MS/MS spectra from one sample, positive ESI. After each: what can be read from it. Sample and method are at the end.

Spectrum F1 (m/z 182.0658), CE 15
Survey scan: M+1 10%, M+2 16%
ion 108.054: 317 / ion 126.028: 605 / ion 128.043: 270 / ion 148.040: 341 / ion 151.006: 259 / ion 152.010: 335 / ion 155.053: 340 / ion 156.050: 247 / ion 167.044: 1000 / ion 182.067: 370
Ion formula C6H8N5O2+; adduct and structure open. This scan alone may not settle the call. Much of the strong signal is not assigned to this ion. It comes off at 93 s.

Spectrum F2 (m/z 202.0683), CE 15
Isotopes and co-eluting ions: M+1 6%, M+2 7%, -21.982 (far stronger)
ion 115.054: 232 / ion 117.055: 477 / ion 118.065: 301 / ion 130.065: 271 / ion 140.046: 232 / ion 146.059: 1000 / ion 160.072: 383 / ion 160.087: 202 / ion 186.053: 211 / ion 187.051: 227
Fragments with one fitting formula: 130.065 C9H8N+, 118.065 C8H8N+, 117.055 C5H9O3+. Possible markers: 130.065 (indole methylene). Formula: undetermined. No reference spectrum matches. It comes off at 104 s.

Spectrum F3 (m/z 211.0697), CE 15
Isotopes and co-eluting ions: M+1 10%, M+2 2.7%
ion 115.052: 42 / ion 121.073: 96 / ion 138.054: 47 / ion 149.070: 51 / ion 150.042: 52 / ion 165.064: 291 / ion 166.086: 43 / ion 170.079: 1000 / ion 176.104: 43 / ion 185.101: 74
Ion formula C9H11N2O4+; adduct and structure open. This scan alone may not settle the call. Much of the strong signal is not assigned to this ion. It comes off at 109 s.

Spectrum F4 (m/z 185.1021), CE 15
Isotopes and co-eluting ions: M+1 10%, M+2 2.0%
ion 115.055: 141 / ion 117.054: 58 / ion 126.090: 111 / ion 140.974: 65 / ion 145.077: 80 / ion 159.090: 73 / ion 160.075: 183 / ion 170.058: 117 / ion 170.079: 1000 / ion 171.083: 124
Likely formula C7H12N4O2 ([M+H]+, ion C7H13N4O2+). This scan alone may not settle the call. It comes off at 114 s.

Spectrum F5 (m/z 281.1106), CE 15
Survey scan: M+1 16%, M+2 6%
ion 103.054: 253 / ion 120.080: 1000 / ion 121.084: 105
[M+H]+ of C13H16N2O5; best candidate, uncertain: beta-aspartyl-phenylalanine, NC(CC(=O)NC(Cc1ccccc1)C(=O)O)C(=O)O. It comes off at 122 s.
Candidates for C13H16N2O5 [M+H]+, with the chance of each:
beta-aspartyl-phenylalanine, NC(CC(=O)NC(Cc1ccccc1)C(=O)O)C(=O)O: 0.54
Asp-Phe, NC(CC(=O)O)C(=O)NC(Cc1ccccc1)C(=O)O: 0.06
other: 0.40
Peak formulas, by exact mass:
103.054 C8H7+
120.080 C8H10N+

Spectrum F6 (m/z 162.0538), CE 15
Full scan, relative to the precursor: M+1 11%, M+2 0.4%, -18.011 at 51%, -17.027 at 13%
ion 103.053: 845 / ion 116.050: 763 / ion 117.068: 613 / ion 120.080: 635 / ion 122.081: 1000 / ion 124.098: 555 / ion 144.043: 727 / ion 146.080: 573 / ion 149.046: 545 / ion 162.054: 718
Ion formula C9H8NO2+; adduct and structure open. This scan alone may not settle the call. Much of the strong signal is not assigned to this ion. It comes off at 127 s.

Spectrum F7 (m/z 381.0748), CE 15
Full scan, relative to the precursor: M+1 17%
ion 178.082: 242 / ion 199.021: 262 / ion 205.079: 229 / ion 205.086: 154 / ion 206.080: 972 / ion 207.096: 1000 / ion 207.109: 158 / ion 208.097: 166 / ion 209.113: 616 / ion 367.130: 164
Ranked ion formulas (unconfirmed): C16H17N2O7S+ (score 0.29, explains 92%). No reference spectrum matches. It comes off at 136 s.

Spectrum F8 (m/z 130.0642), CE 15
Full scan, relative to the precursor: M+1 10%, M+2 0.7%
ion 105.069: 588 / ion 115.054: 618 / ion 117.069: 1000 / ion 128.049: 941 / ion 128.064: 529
Tentative composition C9H8N+. Much of the strong signal is not assigned to this ion. It comes off at 168 s.

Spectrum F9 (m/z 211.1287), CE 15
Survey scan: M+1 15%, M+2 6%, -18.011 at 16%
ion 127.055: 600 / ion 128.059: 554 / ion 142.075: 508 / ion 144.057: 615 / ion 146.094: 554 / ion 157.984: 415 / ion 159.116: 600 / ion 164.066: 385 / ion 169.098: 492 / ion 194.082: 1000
Formula: undetermined. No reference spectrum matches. It comes off at 187 s.

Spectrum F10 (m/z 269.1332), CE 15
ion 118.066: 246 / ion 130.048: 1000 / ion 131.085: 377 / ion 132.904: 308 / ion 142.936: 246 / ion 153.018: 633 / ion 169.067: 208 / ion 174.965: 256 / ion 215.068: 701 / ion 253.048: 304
Fragments with one fitting formula: 118.066 C8H8N+. Formula: undetermined. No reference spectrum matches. The spectrum may be mixed. It comes off at 209 s.

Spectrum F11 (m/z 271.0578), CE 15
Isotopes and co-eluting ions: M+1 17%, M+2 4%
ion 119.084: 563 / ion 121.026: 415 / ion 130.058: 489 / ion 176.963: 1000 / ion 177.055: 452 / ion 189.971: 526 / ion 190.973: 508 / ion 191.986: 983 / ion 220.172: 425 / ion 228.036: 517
Tentative composition C13H12NaO5+. This ion alone may not settle the call. Much of the strong signal is not assigned to this ion. It comes off at 213 s.

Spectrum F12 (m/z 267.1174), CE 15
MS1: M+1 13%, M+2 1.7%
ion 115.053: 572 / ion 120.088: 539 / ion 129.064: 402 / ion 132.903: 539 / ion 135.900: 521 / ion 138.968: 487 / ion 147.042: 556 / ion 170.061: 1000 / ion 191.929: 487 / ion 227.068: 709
Formula: undetermined. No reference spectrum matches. It comes off at 219 s.

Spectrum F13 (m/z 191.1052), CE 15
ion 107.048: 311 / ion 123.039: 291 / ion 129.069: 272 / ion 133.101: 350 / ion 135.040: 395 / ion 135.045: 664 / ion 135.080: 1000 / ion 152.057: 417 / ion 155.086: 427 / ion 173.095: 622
Ion formula C12H15O2+; adduct and structure open. This scan alone may not settle the call. The spectrum may be mixed. It comes off at 219 s.
Candidates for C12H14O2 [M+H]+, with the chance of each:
Ligustilide, CCCC=C1OC(=O)C2=C1CCC=C2: 0.45
6-methoxy-3,3-dimethyl-2H-inden-1-one, COc1ccc2c(c1)C(=O)CC2(C)C: 0.04
7-methoxy-3,3-dimethyl-2H-inden-1-one, COc1cccc2c1C(=O)CC2(C)C: 0.03
other: 0.48
Peak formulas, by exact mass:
129.069 C10H9+ (C2H6O2 lost)
133.101 C10H13+ (C2H2O2 lost)
135.045 C8H7O2+ (C4H8 lost)
135.080 C9H11O+ (C3H4O lost)
155.086 C12H11+ (2 H2O lost)
173.095 C12H13O+ (H2O lost)

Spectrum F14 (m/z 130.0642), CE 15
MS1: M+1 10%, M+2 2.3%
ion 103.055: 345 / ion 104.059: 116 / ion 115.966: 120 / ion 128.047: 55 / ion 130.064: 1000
Tentative composition C9H8N+. It comes off at 224 s.
Peak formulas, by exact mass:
103.055 C8H7+ (HCN lost)
130.064 C9H8N+ (precursor)

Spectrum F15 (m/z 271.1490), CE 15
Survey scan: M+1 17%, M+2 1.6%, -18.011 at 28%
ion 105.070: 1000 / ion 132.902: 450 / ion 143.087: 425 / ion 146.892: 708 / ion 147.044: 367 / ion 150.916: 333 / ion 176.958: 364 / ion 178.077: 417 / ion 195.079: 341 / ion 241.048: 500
Fragments with one fitting formula: 143.087 C11H11+, 105.070 C8H9+. Formula: undetermined. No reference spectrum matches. It comes off at 247 s.

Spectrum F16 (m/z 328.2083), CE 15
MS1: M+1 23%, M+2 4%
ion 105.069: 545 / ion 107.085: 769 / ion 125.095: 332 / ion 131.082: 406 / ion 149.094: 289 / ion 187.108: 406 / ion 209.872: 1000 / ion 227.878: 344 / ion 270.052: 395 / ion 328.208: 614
Formula: undetermined. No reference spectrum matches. It comes off at 272 s.

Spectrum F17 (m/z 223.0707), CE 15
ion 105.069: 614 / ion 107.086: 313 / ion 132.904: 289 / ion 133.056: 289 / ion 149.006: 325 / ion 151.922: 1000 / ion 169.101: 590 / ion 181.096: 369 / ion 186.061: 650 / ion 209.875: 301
Formula: undetermined. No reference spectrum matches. It comes off at 273 s.

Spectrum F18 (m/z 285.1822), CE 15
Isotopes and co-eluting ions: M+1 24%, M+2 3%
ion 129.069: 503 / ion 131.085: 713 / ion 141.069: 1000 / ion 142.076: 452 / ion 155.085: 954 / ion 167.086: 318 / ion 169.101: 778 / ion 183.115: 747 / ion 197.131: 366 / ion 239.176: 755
Tentative composition C19H25O2+. This scan alone may not settle the call. It comes off at 279 s.

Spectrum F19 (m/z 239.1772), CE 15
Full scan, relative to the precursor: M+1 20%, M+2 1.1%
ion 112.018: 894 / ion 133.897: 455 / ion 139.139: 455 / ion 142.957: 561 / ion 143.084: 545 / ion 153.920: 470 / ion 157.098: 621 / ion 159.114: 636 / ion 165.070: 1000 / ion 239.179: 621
Ion formula C18H23+; adduct and structure open. Possibly formed in the source. Much of the strong signal is not assigned to this ion. It comes off at 284 s.

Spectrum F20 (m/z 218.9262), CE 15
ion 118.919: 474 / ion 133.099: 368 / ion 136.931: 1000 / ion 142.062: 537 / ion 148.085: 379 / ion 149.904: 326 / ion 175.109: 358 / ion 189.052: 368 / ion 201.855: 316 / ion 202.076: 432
Formula: undetermined. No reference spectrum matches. The spectrum may be mixed. It comes off at 290 s.

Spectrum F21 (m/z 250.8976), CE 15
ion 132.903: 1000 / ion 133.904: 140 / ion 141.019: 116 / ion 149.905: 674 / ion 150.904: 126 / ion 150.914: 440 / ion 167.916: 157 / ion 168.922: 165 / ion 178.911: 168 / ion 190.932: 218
Likely inorganic or metal-containing ion. The spectrum may be mixed. It comes off at 317 s.

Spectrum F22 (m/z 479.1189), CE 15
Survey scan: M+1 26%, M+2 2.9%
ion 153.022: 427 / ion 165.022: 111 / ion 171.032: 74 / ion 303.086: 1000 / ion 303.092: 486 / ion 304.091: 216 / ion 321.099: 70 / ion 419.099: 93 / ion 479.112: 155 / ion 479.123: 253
Tentative composition C22H23O12+. This ion alone may not settle the call. It comes off at 321 s.

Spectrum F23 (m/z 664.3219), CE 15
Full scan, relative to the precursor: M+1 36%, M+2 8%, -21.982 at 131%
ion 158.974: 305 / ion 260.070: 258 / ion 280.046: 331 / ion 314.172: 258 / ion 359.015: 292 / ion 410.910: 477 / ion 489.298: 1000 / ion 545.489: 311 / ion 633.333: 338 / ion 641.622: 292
Formula: undetermined. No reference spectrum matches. It comes off at 354 s.

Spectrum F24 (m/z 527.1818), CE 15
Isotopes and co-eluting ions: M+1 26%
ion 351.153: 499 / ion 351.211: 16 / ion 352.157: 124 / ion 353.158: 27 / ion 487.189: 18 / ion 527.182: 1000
Mass differences fit C6H8O6 to 351.153. Ranked ion formulas (unconfirmed): C30H27N2O7+ (score 0.61, explains 85%). The first would be C30H26N2O7 as [M+H]+. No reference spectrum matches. It comes off at 360 s.

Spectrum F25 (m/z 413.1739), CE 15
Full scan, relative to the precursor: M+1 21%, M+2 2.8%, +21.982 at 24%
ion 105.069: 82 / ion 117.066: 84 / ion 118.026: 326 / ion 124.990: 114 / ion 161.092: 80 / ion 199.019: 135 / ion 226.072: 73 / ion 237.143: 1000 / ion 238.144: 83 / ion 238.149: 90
Mass differences fit C6H8O6 to 237.143. Ranked ion formulas (unconfirmed): C19H29N2O6S+ (score 0.17, explains 89%). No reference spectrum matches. It comes off at 370 s.

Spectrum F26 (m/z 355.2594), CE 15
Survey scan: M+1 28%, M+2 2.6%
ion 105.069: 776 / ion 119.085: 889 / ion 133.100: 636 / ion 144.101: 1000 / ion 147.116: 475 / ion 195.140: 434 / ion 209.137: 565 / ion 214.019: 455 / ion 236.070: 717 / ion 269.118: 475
Tentative composition C24H35O2+. This scan alone may not settle the call. Much of the strong signal is not assigned to this ion. It comes off at 377 s.

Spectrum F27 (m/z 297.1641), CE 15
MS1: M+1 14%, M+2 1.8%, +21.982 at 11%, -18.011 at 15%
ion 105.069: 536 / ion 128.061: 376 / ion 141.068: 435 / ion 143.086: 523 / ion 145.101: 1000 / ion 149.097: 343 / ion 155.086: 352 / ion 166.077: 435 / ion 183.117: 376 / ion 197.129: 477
Fragments with one fitting formula: 155.086 C12H11+, 149.097 C10H13O+, 145.101 C11H13+, 143.086 C11H11+. Formula: undetermined. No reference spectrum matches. It comes off at 378 s.

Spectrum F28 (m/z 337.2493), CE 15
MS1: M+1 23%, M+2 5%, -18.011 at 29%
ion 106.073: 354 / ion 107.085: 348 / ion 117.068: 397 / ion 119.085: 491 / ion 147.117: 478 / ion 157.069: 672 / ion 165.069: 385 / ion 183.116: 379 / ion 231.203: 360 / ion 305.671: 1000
Tentative composition C24H33O+. Possibly formed in the source. Much of the strong signal is not assigned to this ion. It comes off at 386 s.

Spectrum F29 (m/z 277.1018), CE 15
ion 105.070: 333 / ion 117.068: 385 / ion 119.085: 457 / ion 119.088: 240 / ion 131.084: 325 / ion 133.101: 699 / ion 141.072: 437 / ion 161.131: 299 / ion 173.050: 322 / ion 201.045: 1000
Fragments with one fitting formula: 133.101 C10H13+, 105.070 C8H9+. Formula: undetermined. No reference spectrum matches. The spectrum may be mixed. It comes off at 398 s.

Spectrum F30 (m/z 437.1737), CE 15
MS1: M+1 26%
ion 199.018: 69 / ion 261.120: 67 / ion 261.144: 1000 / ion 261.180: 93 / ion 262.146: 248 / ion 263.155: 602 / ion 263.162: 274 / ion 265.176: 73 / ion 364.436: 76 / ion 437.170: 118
Mass differences fit C6H8O6 to 261.144. Ranked ion formulas (unconfirmed): C21H29N2O6S+ (score 0.10, explains 82%). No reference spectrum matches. It comes off at 402 s.

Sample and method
Instrument: Waters SYNAPT G2-S
